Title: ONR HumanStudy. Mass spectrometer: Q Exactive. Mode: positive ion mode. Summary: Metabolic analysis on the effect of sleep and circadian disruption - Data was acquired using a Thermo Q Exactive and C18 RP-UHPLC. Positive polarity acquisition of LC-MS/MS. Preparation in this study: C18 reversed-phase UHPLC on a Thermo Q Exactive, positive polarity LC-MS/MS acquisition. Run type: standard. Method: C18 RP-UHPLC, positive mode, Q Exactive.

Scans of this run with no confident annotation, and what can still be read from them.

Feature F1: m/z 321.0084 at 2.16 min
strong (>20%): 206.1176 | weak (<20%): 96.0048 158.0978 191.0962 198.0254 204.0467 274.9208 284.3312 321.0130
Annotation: Composition C10H10N4NaO3S2+; not identified further. Another ion of the same compound would help confirm this. Some main peaks are unassigned, so the spectrum may be mixed.

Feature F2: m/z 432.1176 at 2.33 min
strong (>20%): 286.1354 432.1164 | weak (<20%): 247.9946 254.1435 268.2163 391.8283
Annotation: Candidate ion formulas, none certain: C19H24NNaO7P+, score 0.12.

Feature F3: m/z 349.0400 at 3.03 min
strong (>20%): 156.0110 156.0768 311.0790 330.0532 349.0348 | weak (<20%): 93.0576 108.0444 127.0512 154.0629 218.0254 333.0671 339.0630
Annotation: Unassigned.

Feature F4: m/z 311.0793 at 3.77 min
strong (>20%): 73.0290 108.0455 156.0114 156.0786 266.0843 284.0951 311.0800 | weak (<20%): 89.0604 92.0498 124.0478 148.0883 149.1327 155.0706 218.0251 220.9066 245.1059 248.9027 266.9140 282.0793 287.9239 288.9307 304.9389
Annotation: [M+H]+ of C12H14N4O4S; best candidate, uncertain: Sulfadimethoxine, COc1cc(NS(=O)(=O)c2ccc(N)cc2)nc(OC)n1. Confidence 0.67.
Peak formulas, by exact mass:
  m/z 311.0800 C12H15N4O4S+ precursor
  m/z 218.0251 C9H6N4OS+•
  m/z 156.0114 C6H6NO2S+
  m/z 155.0706 C8H11O3+
  m/z 148.0883 C10H12O+•
  m/z 92.0498 C6H6N+
  m/z 89.0604 C4H9O2+
  m/z 73.0290 C3H5O2+
Chance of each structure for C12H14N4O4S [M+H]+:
  Sulfadimethoxine, COc1cc(NS(=O)(=O)c2ccc(N)cc2)nc(OC)n1 (67%)
  sulphamoprine, COc1cc(OC)nc(NS(=O)(=O)c2ccc(N)cc2)n1 (19%)
  Sulfadoxine, COc1ncnc(NS(=O)(=O)c2ccc(N)cc2)c1OC (7%)
  none of these (7%)

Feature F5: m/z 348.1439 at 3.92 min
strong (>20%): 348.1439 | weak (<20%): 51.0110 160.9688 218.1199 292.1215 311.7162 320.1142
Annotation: Ion formula probably C18H22NO6+. Another ion of the same compound would help confirm this.

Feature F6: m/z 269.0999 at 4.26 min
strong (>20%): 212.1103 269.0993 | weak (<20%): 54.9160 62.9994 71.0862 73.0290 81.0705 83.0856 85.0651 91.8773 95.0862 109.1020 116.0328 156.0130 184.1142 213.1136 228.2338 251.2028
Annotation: Ion formula probably C16H14NO3+. The selected precursor is its M+1 isotope peak.

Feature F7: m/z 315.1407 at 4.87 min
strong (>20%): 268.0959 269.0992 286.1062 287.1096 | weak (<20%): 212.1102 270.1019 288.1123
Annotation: Mass differences fit C2H4 to 287.1096, C2H6O to 269.0992.

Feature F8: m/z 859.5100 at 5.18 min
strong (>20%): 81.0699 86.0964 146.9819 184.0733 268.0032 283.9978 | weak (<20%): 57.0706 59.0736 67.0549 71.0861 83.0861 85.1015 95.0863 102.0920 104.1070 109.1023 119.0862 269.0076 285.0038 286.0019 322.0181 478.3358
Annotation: No confident match or formula.
